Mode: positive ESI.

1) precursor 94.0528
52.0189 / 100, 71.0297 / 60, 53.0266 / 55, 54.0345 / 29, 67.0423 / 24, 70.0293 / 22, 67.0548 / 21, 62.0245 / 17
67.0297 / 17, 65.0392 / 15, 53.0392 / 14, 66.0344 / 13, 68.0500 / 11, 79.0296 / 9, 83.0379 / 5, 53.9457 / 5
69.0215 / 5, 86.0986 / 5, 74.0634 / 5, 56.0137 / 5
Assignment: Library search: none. Formula: undetermined. Precursor loses HCN to 67.0423. Low-mass fragments fit 79.0296 C4H3N2+, 67.0297 C3H3N2+, 66.0344 C4H4N+, 65.0392 C5H5+, 54.0345 C3H4N+, 53.0392 C4H5+, 52.0189 C3H2N+. RT = 16.5 min

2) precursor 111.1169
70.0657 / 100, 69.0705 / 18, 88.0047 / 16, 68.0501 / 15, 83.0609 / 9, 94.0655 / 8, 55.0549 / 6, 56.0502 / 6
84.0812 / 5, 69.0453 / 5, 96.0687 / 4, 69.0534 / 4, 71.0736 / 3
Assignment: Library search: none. Formula: undetermined. Precursor loses C3H6 to 69.0705. Low-mass fragments fit 69.0705 C5H9+, 55.0549 C4H7+. RT = 16.5 min

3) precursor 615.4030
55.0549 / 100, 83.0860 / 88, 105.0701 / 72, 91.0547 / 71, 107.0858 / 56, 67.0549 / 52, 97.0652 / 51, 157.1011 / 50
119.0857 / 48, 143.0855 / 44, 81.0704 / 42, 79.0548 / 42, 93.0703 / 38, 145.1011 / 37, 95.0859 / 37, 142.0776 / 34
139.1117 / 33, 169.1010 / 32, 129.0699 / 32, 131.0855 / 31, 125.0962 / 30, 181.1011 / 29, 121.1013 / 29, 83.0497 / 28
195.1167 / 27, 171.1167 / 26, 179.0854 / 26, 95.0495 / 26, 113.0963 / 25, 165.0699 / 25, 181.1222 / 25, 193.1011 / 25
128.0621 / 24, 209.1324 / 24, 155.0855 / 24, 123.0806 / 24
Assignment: Best ion formula, uncertain: C40H55O5+. Estimated probability 0.63. RT = 16.5 min.
Peaks:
  209.1324 C16H17+
  195.1167 C15H15+
  193.1011 C15H13+
  181.1222 C11H17O2+
  181.1011 C14H13+
  179.0854 C14H11+
  171.1167 C13H15+
  169.1010 C13H13+
  165.0699 C13H9+
  157.1011 C12H13+
  155.0855 C12H11+
  145.1011 C11H13+
  143.0855 C11H11+
  142.0776 C11H10+•
  139.1117 C9H15O+
  131.0855 C10H11+
  129.0699 C10H9+
  128.0621 C10H8+•
  125.0962 C8H13O+
  123.0806 C8H11O+
  121.1013 C9H13+
  119.0857 C9H11+
  113.0963 C7H13O+
  107.0858 C8H11+
  105.0701 C8H9+
  97.0652 C6H9O+
  95.0859 C7H11+
  95.0495 C6H7O+
  93.0703 C7H9+
  91.0547 C7H7+
  83.0860 C6H11+
  83.0497 C5H7O+
  81.0704 C6H9+
  79.0548 C6H7+
  67.0549 C5H7+
  55.0549 C4H7+

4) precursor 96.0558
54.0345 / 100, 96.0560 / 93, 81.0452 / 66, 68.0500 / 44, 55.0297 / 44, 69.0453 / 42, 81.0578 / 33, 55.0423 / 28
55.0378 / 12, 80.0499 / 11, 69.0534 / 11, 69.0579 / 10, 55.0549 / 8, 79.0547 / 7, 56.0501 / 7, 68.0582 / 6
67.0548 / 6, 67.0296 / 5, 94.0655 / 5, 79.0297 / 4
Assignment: Best ion formula, uncertain: C4H6N3+. Estimated probability 0.70. RT = 16.6 min.
Candidates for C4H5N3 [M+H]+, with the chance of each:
  2-aminopyrimidine, Nc1ncccn1: 14%
  none of these: 86%
Peaks:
  96.0560 C4H6N3+ precursor
  69.0453 C3H5N2+ (loss of HCN)
  67.0296 C3H3N2+ (loss of CH3N)
  56.0501 C3H6N+ (loss of CN2)
  55.0297 C2H3N2+ (loss of C2H3N)
  54.0345 C3H4N+ (loss of CH2N2)

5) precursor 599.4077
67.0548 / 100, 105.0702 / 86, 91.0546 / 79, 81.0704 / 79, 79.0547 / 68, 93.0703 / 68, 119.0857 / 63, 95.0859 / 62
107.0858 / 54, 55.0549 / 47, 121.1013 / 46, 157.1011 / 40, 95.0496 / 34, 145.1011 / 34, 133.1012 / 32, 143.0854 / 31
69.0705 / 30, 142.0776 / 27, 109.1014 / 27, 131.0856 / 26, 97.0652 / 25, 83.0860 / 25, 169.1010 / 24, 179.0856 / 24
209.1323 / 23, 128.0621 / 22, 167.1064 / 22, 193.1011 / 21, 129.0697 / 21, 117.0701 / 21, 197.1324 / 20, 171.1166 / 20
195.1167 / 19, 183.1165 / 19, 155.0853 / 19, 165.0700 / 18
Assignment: Best ion formula, uncertain: C40H55O4+. Estimated probability 0.56. RT = 16.5 min.
Peaks:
  209.1323 C16H17+
  197.1324 C15H17+
  195.1167 C15H15+
  193.1011 C15H13+
  183.1165 C14H15+
  179.0856 C14H11+
  171.1166 C13H15+
  169.1010 C13H13+
  167.1064 C10H15O2+
  165.0700 C13H9+
  157.1011 C12H13+
  155.0853 C12H11+
  145.1011 C11H13+
  143.0854 C11H11+
  142.0776 C11H10+•
  133.1012 C10H13+
  131.0856 C10H11+
  129.0697 C10H9+
  128.0621 C10H8+•
  121.1013 C9H13+
  119.0857 C9H11+
  117.0701 C9H9+
  109.1014 C8H13+
  107.0858 C8H11+
  105.0702 C8H9+
  97.0652 C6H9O+
  95.0859 C7H11+
  95.0496 C6H7O+
  93.0703 C7H9+
  91.0546 C7H7+
  83.0860 C6H11+
  81.0704 C6H9+
  79.0547 C6H7+
  69.0705 C5H9+
  67.0548 C5H7+
  55.0549 C4H7+

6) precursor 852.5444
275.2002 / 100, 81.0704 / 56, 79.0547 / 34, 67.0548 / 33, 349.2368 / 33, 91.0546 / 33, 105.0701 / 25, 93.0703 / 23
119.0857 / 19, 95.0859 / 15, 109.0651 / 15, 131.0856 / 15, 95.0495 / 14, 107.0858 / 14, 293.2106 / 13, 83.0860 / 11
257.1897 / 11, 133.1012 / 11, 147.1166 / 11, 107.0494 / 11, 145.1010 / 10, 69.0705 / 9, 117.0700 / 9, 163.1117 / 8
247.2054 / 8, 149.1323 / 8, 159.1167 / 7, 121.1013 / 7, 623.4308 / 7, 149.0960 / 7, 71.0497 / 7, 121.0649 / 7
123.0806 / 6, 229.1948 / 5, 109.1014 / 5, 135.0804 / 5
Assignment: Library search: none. Formula: undetermined. Low-mass fragments fit 159.1167 C12H15+, 149.1323 C11H17+, 145.1010 C11H13+, 133.1012 C10H13+, 131.0856 C10H11+, 123.0806 C8H11O+, 121.1013 C9H13+, 121.0649 C8H9O+, 119.0857 C9H11+, 117.0700 C9H9+, 109.0651 C7H9O+, 107.0858 C8H11+, 107.0494 C7H7O+, 105.0701 C8H9+, 95.0859 C7H11+, 95.0495 C6H7O+, 93.0703 C7H9+, 91.0546 C7H7+, 83.0860 C6H11+, 81.0704 C6H9+, 79.0547 C6H7+, 71.0497 C4H7O+, 69.0705 C5H9+, 67.0548 C5H7+. Possible markers: 91.0546 (benzyl or tropylium). RT = 16.5 min

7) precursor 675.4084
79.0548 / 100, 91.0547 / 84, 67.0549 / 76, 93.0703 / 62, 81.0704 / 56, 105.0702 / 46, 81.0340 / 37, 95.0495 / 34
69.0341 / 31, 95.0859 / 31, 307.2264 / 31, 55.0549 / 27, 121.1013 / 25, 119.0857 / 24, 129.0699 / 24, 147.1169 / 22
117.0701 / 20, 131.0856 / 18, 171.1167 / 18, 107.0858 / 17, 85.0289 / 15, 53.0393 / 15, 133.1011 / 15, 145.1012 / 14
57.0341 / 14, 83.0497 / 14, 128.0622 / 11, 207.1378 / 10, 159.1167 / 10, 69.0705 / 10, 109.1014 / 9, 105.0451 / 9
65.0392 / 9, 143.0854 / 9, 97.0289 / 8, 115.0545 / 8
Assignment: Best ion formula, uncertain: C38H59O10+. Another ion of the same compound would help confirm this. Estimated probability 0.69. RT = 16.4 min.
Peaks:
  207.1378 C13H19O2+
  171.1167 C13H15+
  159.1167 C12H15+
  147.1169 C11H15+
  145.1012 C11H13+
  143.0854 C11H11+
  133.1011 C10H13+
  131.0856 C10H11+
  129.0699 C10H9+
  128.0622 C10H8+•
  121.1013 C9H13+
  119.0857 C9H11+
  117.0701 C9H9+
  115.0545 C9H7+
  109.1014 C8H13+
  107.0858 C8H11+
  105.0702 C8H9+
  97.0289 C5H5O2+
  95.0859 C7H11+
  95.0495 C6H7O+
  93.0703 C7H9+
  91.0547 C7H7+
  85.0289 C4H5O2+
  83.0497 C5H7O+
  81.0704 C6H9+
  81.0340 C5H5O+
  79.0548 C6H7+
  69.0705 C5H9+
  69.0341 C4H5O+
  67.0549 C5H7+
  65.0392 C5H5+
  57.0341 C3H5O+
  55.0549 C4H7+
  53.0393 C4H5+

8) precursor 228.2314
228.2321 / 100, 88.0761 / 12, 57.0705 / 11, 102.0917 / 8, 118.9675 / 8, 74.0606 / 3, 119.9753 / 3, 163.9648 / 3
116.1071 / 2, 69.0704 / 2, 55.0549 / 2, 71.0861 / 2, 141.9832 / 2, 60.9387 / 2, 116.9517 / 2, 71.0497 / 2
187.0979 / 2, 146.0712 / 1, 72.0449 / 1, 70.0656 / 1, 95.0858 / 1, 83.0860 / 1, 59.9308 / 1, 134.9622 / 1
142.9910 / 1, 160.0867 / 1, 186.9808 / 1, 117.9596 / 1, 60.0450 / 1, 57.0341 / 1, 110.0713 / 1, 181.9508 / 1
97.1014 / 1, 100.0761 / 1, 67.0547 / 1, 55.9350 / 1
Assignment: [M+H]+ of C14H29NO; probably Tetradecanamide, CCCCCCCCCCCCCC(N)=O or a near isomer. Estimated probability 0.78. RT = 16.5 min.
Candidates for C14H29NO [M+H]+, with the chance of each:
  Tetradecanamide, CCCCCCCCCCCCCC(N)=O: 33%
  none of these: 67%
Peaks:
  228.2321 C14H30NO+ precursor
  116.1071 C6H14NO+ (loss of C8H16)
  102.0917 C5H12NO+ (loss of C9H18)
  100.0761 C5H10NO+ (loss of C9H20)
  97.1014 C7H13+ (loss of C7H17NO)
  95.0858 C7H11+ (loss of C7H19NO)
  88.0761 C4H10NO+ (loss of C10H20)
  83.0860 C6H11+ (loss of C8H19NO)
  74.0606 C3H8NO+ (loss of C11H22)
  72.0449 C3H6NO+ (loss of C11H24)
  71.0861 C5H11+ (loss of C9H19NO)
  71.0497 C4H7O+ (loss of C10H23N)
  70.0656 C4H8N+ (loss of C10H22O)
  69.0704 C5H9+ (loss of C9H21NO)
  67.0547 C5H7+ (loss of C9H23NO)
  60.0450 C2H6NO+ (loss of C12H24)
  57.0705 C4H9+ (loss of C10H21NO)
  57.0341 C3H5O+ (loss of C11H25N)
  55.0549 C4H7+ (loss of C10H23NO)

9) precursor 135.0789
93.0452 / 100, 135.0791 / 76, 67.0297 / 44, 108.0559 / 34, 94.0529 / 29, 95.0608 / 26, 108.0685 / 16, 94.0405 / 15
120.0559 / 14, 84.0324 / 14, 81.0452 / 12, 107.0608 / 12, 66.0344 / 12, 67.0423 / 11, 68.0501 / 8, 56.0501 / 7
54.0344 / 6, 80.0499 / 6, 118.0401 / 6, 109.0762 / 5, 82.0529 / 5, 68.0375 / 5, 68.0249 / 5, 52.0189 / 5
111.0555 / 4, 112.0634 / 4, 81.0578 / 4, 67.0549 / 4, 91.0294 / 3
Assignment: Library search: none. Formula: undetermined. Precursor loses HCN to 108.0685. Low-mass fragments fit 120.0559 C6H6N3+, 108.0559 C5H6N3+, 107.0608 C6H7N2+, 95.0608 C5H7N2+, 94.0405 C4H4N3+, 93.0452 C5H5N2+, 81.0452 C4H5N2+, 80.0499 C5H6N+, 68.0501 C4H6N+, 67.0297 C3H3N2+, 66.0344 C4H4N+, 56.0501 C3H6N+. RT = 16.4 min

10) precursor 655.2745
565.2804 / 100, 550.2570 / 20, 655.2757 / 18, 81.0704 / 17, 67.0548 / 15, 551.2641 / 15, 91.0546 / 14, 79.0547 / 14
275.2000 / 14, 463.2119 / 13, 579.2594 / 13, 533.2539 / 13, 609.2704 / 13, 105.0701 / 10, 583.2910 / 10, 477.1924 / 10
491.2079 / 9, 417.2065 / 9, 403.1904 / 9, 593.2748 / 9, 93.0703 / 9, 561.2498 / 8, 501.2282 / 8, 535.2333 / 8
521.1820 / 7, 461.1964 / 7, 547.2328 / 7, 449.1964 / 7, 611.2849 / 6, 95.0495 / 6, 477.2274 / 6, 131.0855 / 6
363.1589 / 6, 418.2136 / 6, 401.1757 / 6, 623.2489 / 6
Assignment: Best ion formula, uncertain: C36H39N4O8+. Estimated probability 0.63. RT = 16.5 min.
Peaks:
  655.2757 C36H39N4O8+ precursor
  609.2704 C35H37N4O6+ (loss of CH2O2)
  583.2910 C34H39N4O5+ (loss of C2O3)
  550.2570 C30H36N3O7+ (loss of C6H3NO)
  535.2333 C31H35O8+ (loss of C5H4N4)
  533.2539 C32H37O7+ (loss of C4H2N4O)
  521.1820 C30H25N4O5+ (loss of C6H14O3)
  463.2119 C28H31O6+ (loss of C8H8N4O2)
  461.1964 C28H29O6+ (loss of C8H10N4O2)
  449.1964 C27H29O6+
  418.2136 C25H28N3O3+
  417.2065 C27H29O4+
  275.2000 C16H25N3O+•
  131.0855 C10H11+
  105.0701 C8H9+
  95.0495 C6H7O+
  93.0703 C7H9+
  91.0546 C7H7+
  81.0704 C6H9+
  79.0547 C6H7+
  67.0548 C5H7+

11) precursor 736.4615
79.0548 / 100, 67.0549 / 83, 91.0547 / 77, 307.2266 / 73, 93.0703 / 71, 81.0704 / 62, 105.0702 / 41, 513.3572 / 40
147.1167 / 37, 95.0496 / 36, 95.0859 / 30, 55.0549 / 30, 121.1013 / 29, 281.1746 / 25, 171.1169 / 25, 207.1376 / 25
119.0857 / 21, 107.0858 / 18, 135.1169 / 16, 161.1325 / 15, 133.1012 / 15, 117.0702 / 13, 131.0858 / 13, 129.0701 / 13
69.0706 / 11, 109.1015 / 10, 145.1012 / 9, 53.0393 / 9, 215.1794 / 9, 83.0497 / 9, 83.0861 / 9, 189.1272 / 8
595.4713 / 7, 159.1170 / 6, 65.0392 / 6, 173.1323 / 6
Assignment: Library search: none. Ranked ion formulas (unconfirmed): C40H66NO11+ (score 0.71, explains 96%). Under C40H66NO11+: main product ions: 513.3572 C32H49O5+, 307.2266 C19H31O3+, 281.1746 C16H25O4+, 215.1794 C16H23+, 207.1376 C13H19O2+, 189.1272 C13H17O+, 173.1323 C13H17+, 171.1169 C13H15+, 161.1325 C12H17+, 159.1170 C12H15+, 147.1167 C11H15+, 145.1012 C11H13+, 135.1169 C10H15+, 133.1012 C10H13+, 131.0858 C10H11+, 129.0701 C10H9+, 121.1013 C9H13+, 119.0857 C9H11+, 117.0702 C9H9+, 109.1015 C8H13+, 107.0858 C8H11+, 105.0702 C8H9+, 95.0859 C7H11+, 95.0496 C6H7O+, 93.0703 C7H9+, 91.0547 C7H7+, 83.0861 C6H11+, 83.0497 C5H7O+, 81.0704 C6H9+, 79.0548 C6H7+, 69.0706 C5H9+, 67.0549 C5H7+, 65.0392 C5H5+, 55.0549 C4H7+, 53.0393 C4H5+. RT = 16.5 min

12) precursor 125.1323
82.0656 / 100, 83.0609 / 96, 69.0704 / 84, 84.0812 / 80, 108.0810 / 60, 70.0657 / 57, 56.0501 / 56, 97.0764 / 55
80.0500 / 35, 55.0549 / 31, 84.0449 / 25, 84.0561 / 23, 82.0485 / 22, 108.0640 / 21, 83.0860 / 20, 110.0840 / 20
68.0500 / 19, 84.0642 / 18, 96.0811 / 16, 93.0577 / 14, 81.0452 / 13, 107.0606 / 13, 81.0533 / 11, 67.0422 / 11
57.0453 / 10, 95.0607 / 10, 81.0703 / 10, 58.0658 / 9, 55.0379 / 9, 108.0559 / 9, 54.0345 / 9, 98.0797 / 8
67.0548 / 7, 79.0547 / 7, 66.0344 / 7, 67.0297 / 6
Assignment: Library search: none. Formula: undetermined. Precursor loses C3H6 to 83.0860, C4H8 to 69.0704. Low-mass fragments fit 83.0860 C6H11+, 81.0703 C6H9+, 69.0704 C5H9+, 67.0548 C5H7+, 55.0549 C4H7+. RT = 16.5 min

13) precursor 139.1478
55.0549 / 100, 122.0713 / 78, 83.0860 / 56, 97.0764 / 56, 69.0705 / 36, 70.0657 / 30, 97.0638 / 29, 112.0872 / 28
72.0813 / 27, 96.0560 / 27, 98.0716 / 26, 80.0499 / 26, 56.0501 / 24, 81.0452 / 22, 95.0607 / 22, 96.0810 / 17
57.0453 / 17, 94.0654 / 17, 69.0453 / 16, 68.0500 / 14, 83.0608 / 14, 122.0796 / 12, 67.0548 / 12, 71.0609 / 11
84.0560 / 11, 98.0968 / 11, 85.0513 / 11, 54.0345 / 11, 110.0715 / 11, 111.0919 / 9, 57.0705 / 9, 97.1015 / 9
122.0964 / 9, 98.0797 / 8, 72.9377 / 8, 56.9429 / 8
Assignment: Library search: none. Formula: undetermined. Precursor loses C4H8 to 83.0860. Low-mass fragments fit 97.1015 C7H13+, 83.0860 C6H11+, 69.0705 C5H9+, 67.0548 C5H7+, 57.0705 C4H9+, 55.0549 C4H7+. RT = 16.6 min

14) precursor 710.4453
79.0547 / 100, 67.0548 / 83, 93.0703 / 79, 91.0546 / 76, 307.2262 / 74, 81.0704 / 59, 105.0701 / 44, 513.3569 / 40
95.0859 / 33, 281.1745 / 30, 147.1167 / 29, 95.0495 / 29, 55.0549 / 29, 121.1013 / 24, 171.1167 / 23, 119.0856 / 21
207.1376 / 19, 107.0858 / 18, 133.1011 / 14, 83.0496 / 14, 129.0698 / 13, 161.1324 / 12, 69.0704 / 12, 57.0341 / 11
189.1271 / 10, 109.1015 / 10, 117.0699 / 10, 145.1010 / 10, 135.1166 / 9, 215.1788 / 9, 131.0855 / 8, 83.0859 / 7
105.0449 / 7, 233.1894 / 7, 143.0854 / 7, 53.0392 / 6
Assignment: Likely formula C38H60O11 ([M+NH4]+, ion C38H64NO11+). Estimated probability 0.76. RT = 16.4 min.
Peaks:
  513.3569 C32H49O5+ (loss of C6H15NO6)
  281.1745 C16H25O4+
  207.1376 C13H19O2+
  189.1271 C13H17O+
  171.1167 C13H15+
  161.1324 C12H17+
  147.1167 C11H15+
  145.1010 C11H13+
  143.0854 C11H11+
  135.1166 C10H15+
  133.1011 C10H13+
  131.0855 C10H11+
  129.0698 C10H9+
  121.1013 C9H13+
  119.0856 C9H11+
  117.0699 C9H9+
  109.1015 C8H13+
  107.0858 C8H11+
  105.0701 C8H9+
  95.0859 C7H11+
  95.0495 C6H7O+
  93.0703 C7H9+
  91.0546 C7H7+
  83.0859 C6H11+
  83.0496 C5H7O+
  81.0704 C6H9+
  79.0547 C6H7+
  69.0704 C5H9+
  67.0548 C5H7+
  57.0341 C3H5O+
  55.0549 C4H7+
  53.0392 C4H5+

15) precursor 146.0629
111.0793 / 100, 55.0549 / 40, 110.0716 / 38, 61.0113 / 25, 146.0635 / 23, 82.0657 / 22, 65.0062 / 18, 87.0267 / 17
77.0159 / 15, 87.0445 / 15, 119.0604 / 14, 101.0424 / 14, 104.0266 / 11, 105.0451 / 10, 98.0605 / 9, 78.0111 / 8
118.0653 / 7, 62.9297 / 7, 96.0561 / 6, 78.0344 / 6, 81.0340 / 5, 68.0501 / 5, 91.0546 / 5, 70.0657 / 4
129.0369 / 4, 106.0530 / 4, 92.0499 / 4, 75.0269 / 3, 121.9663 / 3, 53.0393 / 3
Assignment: Composition C6H12NOS+; not identified further. RT = 16.5 min

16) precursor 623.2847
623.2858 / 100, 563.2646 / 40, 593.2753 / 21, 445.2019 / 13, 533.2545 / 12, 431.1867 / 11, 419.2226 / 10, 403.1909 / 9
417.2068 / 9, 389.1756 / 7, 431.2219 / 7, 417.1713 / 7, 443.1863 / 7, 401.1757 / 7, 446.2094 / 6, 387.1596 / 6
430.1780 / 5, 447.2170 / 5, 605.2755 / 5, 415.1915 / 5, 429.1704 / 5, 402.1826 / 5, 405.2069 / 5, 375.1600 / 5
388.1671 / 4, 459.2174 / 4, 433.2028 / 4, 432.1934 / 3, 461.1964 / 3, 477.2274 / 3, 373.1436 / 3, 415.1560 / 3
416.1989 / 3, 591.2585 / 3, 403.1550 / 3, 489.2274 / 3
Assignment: Likely formula C36H38N4O6 ([M+H]+, ion C36H39N4O6+). Likely class: Tetrapyrroles and derivatives. Estimated probability 0.96. RT = 16.4 min.
Candidates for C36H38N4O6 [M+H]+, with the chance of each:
  COC(=O)CCC1=C(C)c2cc3[nH]c(cc4nc(cc5[nH]c(cc1n2)c(CCC(=O)OC)c5C)C(C1CO1)=C4C)c(C1CO1)c3C: 20%
  none of these: 80%
Peaks:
  623.2858 C36H39N4O6+ precursor
  605.2755 C36H37N4O5+ (loss of H2O)
  593.2753 C35H37N4O5+ (loss of CH2O)
  461.1964 C28H29O6+ (loss of C8H10N4)
  459.2174 C29H31O5+ (loss of C7H8N4O)
  447.2170 C28H31O5+ (loss of C8H8N4O)
  446.2094 C26H28N3O4+ (loss of C10H11NO2)
  432.1934 C25H26N3O4+ (loss of C11H13NO2)
  430.1780 C25H24N3O4+ (loss of C11H15NO2)
  429.1704 C27H25O5+ (loss of C9H14N4O)
  417.2068 C27H29O4+
  416.1989 C25H26N3O3+
  405.2069 C26H29O4+
  403.1909 C26H27O4+
  402.1826 C24H24N3O3+
  389.1756 C25H25O4+
  388.1671 C23H22N3O3+
  387.1596 C25H23O4+
  375.1600 C24H23O4+
  373.1436 C24H21O4+

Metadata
Source: Arabidopsis thaliana
MS platform: Q Exactive
Preparation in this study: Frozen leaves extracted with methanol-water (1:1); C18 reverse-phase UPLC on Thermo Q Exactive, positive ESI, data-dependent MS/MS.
Sample: genotype: sulfotransferase 2a mutant; setting: far-red enriched light; material: leaves; method: C18 reverse phase, positive ESI, Q Exactive; time: 3 h after wounding; treatment: wounding; extract: methanol-water (1:1)
Dataset: Athaliana WT mutant 0-6h positive mode
